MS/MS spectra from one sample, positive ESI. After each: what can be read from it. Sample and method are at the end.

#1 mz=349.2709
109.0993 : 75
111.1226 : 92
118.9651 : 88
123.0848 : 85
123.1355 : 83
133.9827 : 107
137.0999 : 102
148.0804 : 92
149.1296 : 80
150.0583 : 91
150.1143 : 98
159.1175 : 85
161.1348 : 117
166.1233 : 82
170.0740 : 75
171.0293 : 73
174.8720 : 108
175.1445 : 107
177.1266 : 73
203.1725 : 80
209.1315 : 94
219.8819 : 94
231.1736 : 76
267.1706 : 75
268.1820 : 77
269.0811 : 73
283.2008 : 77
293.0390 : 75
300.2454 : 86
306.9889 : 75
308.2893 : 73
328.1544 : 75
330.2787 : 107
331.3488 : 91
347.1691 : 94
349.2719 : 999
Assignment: Best ion formula, uncertain: C20H38NaO3+. Another ion of the same compound would help confirm this. Retention 755 s.

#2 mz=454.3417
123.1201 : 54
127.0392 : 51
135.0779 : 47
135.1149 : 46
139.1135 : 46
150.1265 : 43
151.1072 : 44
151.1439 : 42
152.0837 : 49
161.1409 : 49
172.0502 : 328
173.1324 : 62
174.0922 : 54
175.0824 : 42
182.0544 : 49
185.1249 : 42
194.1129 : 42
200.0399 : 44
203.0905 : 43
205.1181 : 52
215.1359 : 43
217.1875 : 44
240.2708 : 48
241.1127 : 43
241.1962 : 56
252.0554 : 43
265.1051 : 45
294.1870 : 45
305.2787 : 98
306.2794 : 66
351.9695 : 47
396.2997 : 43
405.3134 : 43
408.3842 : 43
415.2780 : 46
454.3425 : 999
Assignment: Fragments with one fitting formula: 173.1324 C13H17+, 151.1072 C5H15N2O3+, 127.0392 C6H7O3+. Retention 761 s.

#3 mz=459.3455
53.9823 : 80
97.0623 : 80
108.0822 : 89
109.1008 : 126 [C8H13+]
119.0821 : 78
121.0982 : 76
124.1245 : 80
140.0699 : 81
147.1182 : 103
149.0962 : 192 [C10H13O+]
153.1382 : 125
162.0924 : 81
163.1055 : 75
163.1478 : 83 [C12H19+]
165.0910 : 999 [C10H13O2+]
165.1298 : 80
166.0954 : 188
173.1374 : 88
175.1085 : 164
177.0863 : 75
201.1601 : 91
202.1629 : 84
203.1080 : 181
210.1704 : 79
213.1597 : 104
264.1154 : 79
353.2532 : 80
358.0514 : 77
393.3387 : 103
403.3940 : 81
413.3476 : 84
421.3434 : 84
441.3387 : 99
443.3443 : 83
452.3223 : 76
457.3592 : 75
Assignment: Best ion formula, uncertain: C29H47O4+. Retention 766 s.

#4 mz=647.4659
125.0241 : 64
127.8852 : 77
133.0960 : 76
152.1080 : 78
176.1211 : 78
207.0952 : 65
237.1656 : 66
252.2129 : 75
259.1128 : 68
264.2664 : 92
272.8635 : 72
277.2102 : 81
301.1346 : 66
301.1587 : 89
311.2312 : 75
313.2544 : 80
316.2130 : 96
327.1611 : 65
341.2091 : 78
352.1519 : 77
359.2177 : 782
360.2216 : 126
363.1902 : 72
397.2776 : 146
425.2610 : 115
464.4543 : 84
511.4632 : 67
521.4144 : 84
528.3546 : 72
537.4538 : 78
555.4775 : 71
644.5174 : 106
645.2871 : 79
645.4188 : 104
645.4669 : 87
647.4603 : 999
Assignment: Fragments with one fitting formula: 133.0960 C5H13N2O2+, 125.0241 C6H5O3+. Retention 768 s.

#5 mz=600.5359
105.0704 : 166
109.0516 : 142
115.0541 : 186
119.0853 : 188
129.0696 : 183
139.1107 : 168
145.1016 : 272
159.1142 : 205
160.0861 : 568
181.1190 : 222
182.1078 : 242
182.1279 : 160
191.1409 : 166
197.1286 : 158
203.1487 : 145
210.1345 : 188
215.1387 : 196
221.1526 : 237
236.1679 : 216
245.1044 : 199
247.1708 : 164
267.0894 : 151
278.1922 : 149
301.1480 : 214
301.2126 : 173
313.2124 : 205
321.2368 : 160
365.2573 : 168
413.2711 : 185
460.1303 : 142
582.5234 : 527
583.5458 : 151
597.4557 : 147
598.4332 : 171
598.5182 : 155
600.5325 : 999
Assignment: Precursor loses H2O to 582.5234. Fragments with one fitting formula: 160.0861 C9H10N3+, 145.1016 C11H13+, 129.0696 C10H9+, 119.0853 C9H11+, 115.0541 C9H7+, 105.0704 C8H9+. Retention 776 s.

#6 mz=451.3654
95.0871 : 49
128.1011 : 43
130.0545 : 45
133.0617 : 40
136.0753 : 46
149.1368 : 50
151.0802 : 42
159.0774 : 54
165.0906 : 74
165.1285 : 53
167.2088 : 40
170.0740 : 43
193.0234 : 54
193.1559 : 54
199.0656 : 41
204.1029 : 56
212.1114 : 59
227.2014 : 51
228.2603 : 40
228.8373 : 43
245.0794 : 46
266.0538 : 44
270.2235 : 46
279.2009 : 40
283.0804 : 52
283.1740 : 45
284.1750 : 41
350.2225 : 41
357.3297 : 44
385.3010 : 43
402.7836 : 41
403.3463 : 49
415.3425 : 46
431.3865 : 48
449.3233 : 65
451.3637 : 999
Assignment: Best ion formula, uncertain: C28H48N2NaO+. Another ion of the same compound would help confirm this. Retention 784 s.

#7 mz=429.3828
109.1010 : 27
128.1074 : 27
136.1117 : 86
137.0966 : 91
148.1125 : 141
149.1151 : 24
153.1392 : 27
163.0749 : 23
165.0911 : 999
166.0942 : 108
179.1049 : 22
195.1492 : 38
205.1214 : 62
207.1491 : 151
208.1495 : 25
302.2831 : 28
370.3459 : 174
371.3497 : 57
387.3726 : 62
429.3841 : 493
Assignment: Best ion formula, uncertain: C28H49N2O+. This scan alone may not settle the call. Some main peaks are unassigned, so the spectrum may be mixed. Retention 786 s.

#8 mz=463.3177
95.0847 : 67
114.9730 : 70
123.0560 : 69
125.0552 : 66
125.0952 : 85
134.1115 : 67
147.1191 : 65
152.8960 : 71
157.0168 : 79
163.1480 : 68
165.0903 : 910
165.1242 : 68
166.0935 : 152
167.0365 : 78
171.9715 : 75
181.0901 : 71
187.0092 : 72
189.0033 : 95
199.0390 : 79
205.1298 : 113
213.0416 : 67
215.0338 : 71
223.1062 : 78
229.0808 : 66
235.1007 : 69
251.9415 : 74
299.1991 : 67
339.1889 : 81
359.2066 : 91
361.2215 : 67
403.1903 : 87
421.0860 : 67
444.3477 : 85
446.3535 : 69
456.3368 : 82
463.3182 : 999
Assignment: Fragments with one fitting formula: 163.1480 C12H19+, 95.0847 C7H11+. Retention 792 s.

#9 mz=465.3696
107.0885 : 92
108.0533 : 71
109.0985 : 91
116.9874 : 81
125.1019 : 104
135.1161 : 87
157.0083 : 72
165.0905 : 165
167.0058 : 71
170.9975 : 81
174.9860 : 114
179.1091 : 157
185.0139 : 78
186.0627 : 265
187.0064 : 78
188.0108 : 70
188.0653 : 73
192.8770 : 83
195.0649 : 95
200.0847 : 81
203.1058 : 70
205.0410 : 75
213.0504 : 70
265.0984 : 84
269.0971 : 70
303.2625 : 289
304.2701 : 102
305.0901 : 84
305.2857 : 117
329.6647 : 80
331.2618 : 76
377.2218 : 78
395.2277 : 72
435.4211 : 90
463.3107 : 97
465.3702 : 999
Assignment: Fragments with one fitting formula: 135.1161 C10H15+. Retention 795 s.

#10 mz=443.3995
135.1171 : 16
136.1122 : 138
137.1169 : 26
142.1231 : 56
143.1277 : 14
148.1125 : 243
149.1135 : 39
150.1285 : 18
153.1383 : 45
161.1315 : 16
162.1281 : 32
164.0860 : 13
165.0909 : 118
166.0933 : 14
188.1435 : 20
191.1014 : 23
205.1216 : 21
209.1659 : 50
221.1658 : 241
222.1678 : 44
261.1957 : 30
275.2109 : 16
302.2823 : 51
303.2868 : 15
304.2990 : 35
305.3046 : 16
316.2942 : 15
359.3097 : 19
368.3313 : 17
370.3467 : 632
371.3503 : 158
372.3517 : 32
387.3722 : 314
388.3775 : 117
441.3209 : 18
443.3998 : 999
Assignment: Fragments with one fitting formula: 162.1281 C11H16N+, 153.1383 C9H17N2+, 148.1125 C10H14N+, 142.1231 C8H16NO+, 136.1122 C9H14N+. Formula candidates: C29H51N2O+ 0.40. Retention 797 s.

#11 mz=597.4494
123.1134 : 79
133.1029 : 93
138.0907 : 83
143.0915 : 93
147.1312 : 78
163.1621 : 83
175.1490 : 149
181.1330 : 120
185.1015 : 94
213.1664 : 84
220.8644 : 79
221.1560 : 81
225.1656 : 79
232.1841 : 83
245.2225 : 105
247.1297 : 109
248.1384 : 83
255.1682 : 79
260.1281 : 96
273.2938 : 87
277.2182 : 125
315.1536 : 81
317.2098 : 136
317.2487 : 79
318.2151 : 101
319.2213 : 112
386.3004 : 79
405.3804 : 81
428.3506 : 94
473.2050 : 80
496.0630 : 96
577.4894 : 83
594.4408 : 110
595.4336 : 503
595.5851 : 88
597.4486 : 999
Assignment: Best ion formula, uncertain: C36H62NaO5+. Another ion of the same compound would help confirm this. Retention 801 s.

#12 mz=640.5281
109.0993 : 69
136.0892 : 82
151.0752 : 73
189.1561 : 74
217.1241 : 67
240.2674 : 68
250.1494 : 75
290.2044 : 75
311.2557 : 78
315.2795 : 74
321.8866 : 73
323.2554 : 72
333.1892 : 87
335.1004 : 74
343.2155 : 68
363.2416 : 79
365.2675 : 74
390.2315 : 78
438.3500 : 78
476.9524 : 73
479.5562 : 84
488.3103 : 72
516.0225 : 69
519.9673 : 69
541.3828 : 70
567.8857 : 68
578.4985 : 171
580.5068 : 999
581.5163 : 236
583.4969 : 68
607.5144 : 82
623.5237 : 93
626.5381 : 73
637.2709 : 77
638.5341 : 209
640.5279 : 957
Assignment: Likely inorganic or metal-containing ion. This scan alone may not settle the call. Retention 803 s.

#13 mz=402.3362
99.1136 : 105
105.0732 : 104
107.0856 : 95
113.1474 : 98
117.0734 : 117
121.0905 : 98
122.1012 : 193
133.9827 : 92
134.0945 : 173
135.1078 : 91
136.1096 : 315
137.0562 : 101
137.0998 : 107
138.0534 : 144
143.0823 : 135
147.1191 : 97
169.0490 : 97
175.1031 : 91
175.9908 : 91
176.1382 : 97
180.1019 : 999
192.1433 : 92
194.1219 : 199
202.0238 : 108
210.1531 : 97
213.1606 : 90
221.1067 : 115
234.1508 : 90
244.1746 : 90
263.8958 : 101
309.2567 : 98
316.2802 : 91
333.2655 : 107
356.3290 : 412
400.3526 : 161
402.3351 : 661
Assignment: Best ion formula, uncertain: C26H44NO2+. Retention 804 s.

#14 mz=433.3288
70.0396 : 47
111.1099 : 75
112.1221 : 56
119.0973 : 58
123.0802 : 113 [C8H11O+]
147.0769 : 61
149.1003 : 140
151.0753 : 612 [C9H11O2+]
152.0805 : 250
153.0828 : 50
163.1113 : 130 [C11H15O+]
164.0828 : 335 [C10H12O2+•]
165.0895 : 101
166.0181 : 52
173.0924 : 99
173.1151 : 59
176.0801 : 89
177.0925 : 247
187.0254 : 77
189.0951 : 187
189.1280 : 92 [C13H17O+]
191.1064 : 999 [C12H15O2+]
192.1093 : 249
203.1016 : 61
205.1205 : 132
206.1217 : 51
219.1320 : 53
295.2999 : 132 [C20H39O+ loss of C7H6O3]
296.3063 : 90
297.3144 : 59 [C20H41O+ loss of C7H4O3]
309.1971 : 56
390.3358 : 70
416.1555 : 56
431.1772 : 480
431.2775 : 59
433.3286 : 115 [C27H45O4+ precursor]
Assignment: Best ion formula, uncertain: C27H45O4+. The call may need more than this one scan. Retention 808 s.
Possible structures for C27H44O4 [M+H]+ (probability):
  Gitogenin, CC1CCC2(OC1)OC1CC3C4CCC5CC(O)C(O)CC5(C)C4CCC3(C)C1C2C: 0.21
  5beta-spirostan-1beta,3alpha-diol, CC1CCC2(OC1)OC1CC3C4CCC5CC(O)CC(O)C5(C)C4CCC3(C)C1C2C: 0.05
  Digalogenin, CC1CCC2(OC1)OC1C(O)C3C4CCC5CC(O)CCC5(C)C4CCC3(C)C1C2C: 0.05
  CC1CCC2(OC1)OC1CC3C4CCC5C(O)C(O)CCC5(C)C4CCC3(C)C1C2C: 0.04
  Chlorogenin, CC1CCC2(OC1)OC1CC3C4CC(O)C5CC(O)CCC5(C)C4CCC3(C)C1C2C: 0.03
  none of these: 0.62

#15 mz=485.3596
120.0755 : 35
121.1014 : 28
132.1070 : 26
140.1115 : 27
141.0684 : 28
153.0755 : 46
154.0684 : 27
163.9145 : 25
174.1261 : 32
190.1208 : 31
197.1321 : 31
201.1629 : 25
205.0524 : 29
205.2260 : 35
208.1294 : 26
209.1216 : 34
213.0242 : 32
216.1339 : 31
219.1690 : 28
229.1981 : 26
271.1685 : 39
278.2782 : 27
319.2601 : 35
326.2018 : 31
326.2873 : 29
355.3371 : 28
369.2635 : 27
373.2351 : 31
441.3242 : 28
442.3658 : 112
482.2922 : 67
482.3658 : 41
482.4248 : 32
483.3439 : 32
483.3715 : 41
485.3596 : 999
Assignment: Fragments with one fitting formula: 121.1014 C9H13+. Retention 813 s.

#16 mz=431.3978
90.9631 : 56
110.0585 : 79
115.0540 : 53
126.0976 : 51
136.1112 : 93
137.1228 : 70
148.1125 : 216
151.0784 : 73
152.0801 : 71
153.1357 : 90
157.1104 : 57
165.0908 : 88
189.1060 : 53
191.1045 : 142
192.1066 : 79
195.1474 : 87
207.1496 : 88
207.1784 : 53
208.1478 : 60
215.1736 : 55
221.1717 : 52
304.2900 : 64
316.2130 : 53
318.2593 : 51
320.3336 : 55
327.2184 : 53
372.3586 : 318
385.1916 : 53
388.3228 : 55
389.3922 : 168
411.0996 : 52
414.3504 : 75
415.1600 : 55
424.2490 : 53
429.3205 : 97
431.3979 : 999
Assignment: Fragments with one fitting formula: 148.1125 C10H14N+, 136.1112 C9H14N+, 115.0540 C9H7+. Retention 814 s.

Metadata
Listed for the study as a whole: Homo sapiens, Rattus norvegicus
Acquired on: maXis
Preparation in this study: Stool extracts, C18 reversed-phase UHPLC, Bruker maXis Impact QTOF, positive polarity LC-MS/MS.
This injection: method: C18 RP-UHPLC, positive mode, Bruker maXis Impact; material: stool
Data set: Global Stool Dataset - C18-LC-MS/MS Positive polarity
